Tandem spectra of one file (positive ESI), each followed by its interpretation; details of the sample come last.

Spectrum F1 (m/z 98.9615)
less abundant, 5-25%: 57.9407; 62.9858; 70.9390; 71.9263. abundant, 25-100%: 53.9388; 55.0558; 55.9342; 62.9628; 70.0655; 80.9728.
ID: Mass differences fit CH3NO to 53.9388. No formula scored well. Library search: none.

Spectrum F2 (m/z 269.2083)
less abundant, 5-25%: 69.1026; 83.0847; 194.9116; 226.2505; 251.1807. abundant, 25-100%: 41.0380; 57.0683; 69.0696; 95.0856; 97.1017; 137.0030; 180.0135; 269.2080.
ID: Fragments with one fitting formula: 69.0696 C5H9+, 41.0380 C3H5+. No formula scored well. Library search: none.

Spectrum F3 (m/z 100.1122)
less abundant, 5-25%: 44.0132; 56.0500 [C3H6N+]; 57.0336; 69.0345; 70.0649 [C4H8N+]; 71.0504; 71.9288; 72.9366. abundant, 25-100%: 41.0390 [C3H5+]; 44.0502 [C2H6N+]; 55.0542 [C4H7+]; 58.0285; 72.0812 [C4H10N+]; 100.1118 [C6H14N+ precursor].
ID: Ion formula probably C6H14N+. The call may need more than this one scan. Confidence 0.84.
Structure candidates for C6H13N [M+H]+, most likely first: CC1CCCCN1: 0.09 | Cyclohexylamine, NC1CCCCC1: 0.05 | none of these: 0.86

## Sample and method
Organism: Homo sapiens
Instrument: 6545 Q-TOF LC/MS
Study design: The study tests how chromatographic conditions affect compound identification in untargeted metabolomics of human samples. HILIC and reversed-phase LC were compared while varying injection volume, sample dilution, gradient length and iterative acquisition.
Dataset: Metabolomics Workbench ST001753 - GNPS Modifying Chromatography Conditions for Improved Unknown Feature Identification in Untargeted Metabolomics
Tags: GNPS
